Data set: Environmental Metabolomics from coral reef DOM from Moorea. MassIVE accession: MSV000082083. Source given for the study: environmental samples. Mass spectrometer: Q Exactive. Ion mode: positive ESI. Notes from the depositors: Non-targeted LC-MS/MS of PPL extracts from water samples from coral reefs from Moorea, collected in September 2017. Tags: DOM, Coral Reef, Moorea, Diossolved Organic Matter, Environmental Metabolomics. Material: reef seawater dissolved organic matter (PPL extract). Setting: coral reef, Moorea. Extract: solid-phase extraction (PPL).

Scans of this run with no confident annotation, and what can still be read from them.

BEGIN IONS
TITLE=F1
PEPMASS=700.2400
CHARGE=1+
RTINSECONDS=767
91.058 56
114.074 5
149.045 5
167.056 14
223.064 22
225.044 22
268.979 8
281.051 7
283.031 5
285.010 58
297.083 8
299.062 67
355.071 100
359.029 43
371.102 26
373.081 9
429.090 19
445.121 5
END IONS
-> Likely siloxane background ion.

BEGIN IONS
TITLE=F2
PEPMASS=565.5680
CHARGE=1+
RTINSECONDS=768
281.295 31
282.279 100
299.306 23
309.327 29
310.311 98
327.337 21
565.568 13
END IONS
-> [M+H]+ of C36H72N2O2; probably N-[2-(hexadecanoylamino)ethyl]octadecanamide, CCCCCCCCCCCCCCCCCC(=O)NCCNC(=O)CCCCCCCCCCCCCCC or a near isomer. Likely class: Fatty Acyls.
Candidates for C36H72N2O2 [M+H]+, with the chance of each: N-[2-(hexadecanoylamino)ethyl]octadecanamide, CCCCCCCCCCCCCCCCCC(=O)NCCNC(=O)CCCCCCCCCCCCCCC, p=0.73 | other, p=0.27
Peak formulas, by exact mass: 281.295 = C18H37N2+ | 282.279 = C18H36NO+ | 299.306 = C18H39N2O+ | 309.327 = C20H41N2+ | 310.311 = C20H40NO+ | 327.337 = C20H43N2O+ | 565.568 = C36H73N2O2+ (precursor)

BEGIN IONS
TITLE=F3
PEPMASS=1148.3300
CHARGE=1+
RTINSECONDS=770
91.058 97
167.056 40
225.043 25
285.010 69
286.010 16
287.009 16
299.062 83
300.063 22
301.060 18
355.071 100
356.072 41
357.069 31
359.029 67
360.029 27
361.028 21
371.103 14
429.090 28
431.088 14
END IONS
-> Likely siloxane background ion.

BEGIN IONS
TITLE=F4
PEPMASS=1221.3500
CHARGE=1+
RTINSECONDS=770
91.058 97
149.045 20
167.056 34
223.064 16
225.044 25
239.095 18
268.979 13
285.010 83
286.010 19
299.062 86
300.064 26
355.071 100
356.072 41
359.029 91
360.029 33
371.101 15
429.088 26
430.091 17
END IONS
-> Likely siloxane background ion.

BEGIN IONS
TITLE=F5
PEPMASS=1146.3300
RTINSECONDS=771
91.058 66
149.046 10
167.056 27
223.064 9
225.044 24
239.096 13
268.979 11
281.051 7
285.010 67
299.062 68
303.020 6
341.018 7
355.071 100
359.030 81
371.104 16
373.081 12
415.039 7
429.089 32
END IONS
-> Likely siloxane background ion.

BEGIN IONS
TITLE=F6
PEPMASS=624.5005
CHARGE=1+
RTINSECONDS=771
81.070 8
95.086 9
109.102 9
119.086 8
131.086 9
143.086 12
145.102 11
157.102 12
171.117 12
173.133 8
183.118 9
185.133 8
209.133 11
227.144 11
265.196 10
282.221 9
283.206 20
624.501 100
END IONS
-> Tentative composition C40H66NO4+.
Peak formulas, by exact mass: 81.070 = C6H9+ | 95.086 = C7H11+ | 109.102 = C8H13+ | 119.086 = C9H11+ | 131.086 = C10H11+ | 143.086 = C11H11+ | 145.102 = C11H13+ | 157.102 = C12H13+ | 171.117 = C13H15+ | 173.133 = C13H17+ | 183.118 = C14H15+ | 185.133 = C14H17+ | 209.133 = C16H17+ | 227.144 = C16H19O+ | 265.196 = C20H25+ | 282.221 = C20H28N+ | 283.206 = C20H27O+ | 624.501 = C40H66NO4+ (precursor)

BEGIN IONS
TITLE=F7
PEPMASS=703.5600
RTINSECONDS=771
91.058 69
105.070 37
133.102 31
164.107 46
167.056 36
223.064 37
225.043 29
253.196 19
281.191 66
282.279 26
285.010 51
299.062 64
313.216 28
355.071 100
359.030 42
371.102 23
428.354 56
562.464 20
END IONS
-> By mass alone: 164.107 C10H14NO+, 133.102 C10H13+, 105.070 C8H9+.

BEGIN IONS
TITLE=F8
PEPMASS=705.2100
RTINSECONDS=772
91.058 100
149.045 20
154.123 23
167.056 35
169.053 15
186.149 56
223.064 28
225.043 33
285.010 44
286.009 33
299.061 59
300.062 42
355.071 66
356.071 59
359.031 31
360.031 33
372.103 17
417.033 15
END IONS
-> Likely siloxane background ion.

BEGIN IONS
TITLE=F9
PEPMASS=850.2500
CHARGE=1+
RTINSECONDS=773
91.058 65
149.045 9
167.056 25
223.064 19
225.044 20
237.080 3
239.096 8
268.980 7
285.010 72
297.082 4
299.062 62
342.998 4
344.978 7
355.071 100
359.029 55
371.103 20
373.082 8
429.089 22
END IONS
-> Likely siloxane background ion.

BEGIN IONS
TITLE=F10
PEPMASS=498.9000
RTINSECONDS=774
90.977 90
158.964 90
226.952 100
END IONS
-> Reads as salt cluster ion (C7H3O10F6Na6+).

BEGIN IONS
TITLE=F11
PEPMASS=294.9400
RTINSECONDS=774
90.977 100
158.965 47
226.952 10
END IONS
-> Likely inorganic or metal-containing ion.

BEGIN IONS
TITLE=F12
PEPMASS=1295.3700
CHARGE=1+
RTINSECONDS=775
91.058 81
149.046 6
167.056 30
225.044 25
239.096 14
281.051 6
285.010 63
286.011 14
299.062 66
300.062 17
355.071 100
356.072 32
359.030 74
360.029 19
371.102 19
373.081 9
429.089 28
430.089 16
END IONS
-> Likely siloxane background ion.

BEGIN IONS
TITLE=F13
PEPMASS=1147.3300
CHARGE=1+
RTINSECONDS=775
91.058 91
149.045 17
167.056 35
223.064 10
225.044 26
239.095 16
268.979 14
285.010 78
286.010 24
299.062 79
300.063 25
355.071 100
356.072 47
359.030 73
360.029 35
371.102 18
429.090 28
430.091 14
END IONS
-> Likely siloxane background ion.

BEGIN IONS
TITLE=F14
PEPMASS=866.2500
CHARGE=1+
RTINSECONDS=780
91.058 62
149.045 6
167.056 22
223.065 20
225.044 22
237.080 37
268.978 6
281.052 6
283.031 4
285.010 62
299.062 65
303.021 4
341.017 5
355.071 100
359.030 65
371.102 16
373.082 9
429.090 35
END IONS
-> Likely siloxane background ion.

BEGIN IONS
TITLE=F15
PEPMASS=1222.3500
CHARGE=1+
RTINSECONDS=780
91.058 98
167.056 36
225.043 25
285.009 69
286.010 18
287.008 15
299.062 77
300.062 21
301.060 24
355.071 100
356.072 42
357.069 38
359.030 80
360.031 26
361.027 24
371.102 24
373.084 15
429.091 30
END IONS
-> Likely siloxane background ion.

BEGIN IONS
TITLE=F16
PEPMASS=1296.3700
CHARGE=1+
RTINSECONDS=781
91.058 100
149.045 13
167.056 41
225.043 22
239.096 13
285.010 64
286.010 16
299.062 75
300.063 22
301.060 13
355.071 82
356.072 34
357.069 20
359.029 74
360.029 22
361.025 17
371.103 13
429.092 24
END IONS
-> Likely siloxane background ion.

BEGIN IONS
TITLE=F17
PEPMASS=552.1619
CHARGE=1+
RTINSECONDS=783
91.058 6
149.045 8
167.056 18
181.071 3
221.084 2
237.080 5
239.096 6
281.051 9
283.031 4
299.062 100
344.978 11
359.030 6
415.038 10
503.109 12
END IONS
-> Likely siloxane background ion.

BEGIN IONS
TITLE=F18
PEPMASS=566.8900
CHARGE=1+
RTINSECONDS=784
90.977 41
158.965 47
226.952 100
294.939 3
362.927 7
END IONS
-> Likely inorganic or metal-containing ion.

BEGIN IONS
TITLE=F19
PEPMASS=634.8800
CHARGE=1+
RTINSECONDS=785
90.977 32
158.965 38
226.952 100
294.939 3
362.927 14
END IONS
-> Likely inorganic or metal-containing ion.

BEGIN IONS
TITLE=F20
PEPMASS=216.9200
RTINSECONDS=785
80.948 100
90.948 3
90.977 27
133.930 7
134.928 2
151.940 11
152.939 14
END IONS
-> Likely inorganic or metal-containing ion.

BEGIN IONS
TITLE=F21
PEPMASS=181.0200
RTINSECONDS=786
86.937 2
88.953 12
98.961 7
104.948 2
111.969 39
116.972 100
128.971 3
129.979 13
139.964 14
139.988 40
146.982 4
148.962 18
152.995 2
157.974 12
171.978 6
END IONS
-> Likely inorganic or metal-containing ion.

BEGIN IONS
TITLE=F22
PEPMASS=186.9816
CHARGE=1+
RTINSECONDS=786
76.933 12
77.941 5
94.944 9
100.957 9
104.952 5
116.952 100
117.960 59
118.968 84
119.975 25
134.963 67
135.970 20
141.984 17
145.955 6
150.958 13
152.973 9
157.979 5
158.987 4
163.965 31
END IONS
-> Likely inorganic or metal-containing ion.

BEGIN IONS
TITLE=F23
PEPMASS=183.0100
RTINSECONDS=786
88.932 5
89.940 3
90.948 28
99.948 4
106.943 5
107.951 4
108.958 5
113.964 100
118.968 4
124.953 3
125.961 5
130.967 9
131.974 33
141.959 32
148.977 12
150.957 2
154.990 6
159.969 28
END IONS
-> Likely inorganic or metal-containing ion.

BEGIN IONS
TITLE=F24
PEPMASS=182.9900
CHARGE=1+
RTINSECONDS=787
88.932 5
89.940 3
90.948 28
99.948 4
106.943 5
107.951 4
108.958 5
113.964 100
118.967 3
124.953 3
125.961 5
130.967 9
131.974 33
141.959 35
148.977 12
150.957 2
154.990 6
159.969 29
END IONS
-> Likely inorganic or metal-containing ion.

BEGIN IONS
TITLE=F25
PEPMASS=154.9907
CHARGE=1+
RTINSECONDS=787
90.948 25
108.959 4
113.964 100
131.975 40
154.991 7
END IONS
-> Likely inorganic or metal-containing ion.
